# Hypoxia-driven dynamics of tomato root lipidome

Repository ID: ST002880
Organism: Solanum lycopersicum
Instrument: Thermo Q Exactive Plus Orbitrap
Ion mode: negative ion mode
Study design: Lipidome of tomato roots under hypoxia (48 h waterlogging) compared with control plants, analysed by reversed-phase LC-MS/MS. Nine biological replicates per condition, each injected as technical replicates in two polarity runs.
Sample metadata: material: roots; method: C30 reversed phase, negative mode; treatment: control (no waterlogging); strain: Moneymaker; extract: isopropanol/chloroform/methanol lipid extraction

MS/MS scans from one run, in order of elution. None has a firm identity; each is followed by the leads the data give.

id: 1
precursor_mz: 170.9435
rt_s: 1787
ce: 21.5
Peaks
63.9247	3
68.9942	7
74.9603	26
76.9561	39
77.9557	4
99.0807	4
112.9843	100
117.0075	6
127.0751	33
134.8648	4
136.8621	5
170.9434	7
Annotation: Reads as inorganic or metal-containing ion. The spectrum may be mixed.

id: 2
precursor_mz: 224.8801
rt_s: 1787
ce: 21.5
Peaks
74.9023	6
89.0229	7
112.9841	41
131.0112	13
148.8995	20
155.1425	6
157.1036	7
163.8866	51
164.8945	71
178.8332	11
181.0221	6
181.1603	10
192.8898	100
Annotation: Reads as inorganic or metal-containing ion.

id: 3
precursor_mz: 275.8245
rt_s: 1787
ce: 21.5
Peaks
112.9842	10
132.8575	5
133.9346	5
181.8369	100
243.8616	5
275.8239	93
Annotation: Reads as inorganic or metal-containing ion. This scan alone may not settle the call.

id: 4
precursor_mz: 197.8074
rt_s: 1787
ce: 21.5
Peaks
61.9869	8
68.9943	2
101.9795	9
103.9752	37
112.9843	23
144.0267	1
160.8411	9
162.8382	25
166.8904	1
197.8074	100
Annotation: Reads as inorganic or metal-containing ion.

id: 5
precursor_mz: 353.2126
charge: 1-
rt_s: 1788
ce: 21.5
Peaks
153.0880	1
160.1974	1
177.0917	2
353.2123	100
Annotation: Tentative composition C23H29O3-.

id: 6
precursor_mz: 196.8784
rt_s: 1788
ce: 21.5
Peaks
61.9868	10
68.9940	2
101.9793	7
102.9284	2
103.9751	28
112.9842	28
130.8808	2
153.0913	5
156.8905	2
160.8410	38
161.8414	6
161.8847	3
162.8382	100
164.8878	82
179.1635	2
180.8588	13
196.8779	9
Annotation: Reads as inorganic or metal-containing ion. The spectrum may be mixed.

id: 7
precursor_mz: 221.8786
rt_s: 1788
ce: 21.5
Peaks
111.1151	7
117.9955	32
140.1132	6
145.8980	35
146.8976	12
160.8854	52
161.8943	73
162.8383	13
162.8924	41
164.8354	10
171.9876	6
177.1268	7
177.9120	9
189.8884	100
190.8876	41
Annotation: Reads as inorganic or metal-containing ion.

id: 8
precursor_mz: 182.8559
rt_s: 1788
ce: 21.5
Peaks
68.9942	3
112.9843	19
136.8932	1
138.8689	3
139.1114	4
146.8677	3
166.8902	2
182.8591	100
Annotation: Reads as inorganic or metal-containing ion. The spectrum may be mixed.

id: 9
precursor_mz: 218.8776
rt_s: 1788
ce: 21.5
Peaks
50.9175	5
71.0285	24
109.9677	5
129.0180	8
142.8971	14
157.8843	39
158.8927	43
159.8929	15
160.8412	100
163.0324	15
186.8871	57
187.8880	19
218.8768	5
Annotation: Reads as inorganic or metal-containing ion.

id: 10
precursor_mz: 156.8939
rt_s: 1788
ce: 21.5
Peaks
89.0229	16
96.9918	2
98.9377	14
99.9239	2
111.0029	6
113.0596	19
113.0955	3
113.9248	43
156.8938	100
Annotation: Reads as inorganic or metal-containing ion. The spectrum may be mixed.

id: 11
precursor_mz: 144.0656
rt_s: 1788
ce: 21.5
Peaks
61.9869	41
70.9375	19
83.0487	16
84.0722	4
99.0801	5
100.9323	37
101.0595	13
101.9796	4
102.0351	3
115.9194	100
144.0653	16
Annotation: Reads as inorganic or metal-containing ion. The spectrum may be mixed.

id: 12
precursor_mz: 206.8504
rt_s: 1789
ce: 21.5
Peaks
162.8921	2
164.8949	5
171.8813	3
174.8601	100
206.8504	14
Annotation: Reads as inorganic or metal-containing ion.

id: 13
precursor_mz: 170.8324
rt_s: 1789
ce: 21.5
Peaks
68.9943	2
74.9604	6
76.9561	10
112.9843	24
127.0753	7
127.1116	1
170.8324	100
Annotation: Reads as inorganic or metal-containing ion.

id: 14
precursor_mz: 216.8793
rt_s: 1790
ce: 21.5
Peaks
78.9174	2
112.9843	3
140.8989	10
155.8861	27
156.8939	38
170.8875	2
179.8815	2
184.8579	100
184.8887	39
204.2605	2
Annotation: Reads as inorganic or metal-containing ion. The spectrum may be mixed.

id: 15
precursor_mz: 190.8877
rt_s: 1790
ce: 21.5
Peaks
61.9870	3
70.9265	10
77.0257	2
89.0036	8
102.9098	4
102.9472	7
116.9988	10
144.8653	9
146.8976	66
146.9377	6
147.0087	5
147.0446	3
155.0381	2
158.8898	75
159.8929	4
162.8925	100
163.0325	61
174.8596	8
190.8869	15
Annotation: Reads as inorganic or metal-containing ion. The spectrum may be mixed.

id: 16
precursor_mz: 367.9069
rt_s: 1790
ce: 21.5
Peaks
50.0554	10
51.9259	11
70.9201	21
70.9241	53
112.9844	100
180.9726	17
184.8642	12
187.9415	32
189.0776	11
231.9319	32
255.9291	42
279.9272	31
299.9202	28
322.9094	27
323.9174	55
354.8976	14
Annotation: Reads as inorganic or metal-containing ion.

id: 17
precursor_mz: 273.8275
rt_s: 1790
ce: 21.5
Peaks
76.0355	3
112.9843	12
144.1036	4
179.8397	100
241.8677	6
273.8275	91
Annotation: Reads as inorganic or metal-containing ion. This scan alone may not settle the call.

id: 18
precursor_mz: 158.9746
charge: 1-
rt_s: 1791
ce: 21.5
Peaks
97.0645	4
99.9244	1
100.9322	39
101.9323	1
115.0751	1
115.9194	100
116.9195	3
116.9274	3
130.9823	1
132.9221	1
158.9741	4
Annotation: Reads as inorganic or metal-containing ion.

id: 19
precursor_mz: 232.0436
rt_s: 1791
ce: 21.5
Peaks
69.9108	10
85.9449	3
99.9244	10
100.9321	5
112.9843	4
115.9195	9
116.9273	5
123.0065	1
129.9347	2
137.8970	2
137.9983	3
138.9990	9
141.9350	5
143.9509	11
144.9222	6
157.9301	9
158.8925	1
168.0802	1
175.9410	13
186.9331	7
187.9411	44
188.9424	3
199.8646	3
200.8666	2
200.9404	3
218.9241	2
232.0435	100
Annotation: Reads as inorganic or metal-containing ion. The spectrum may be mixed.
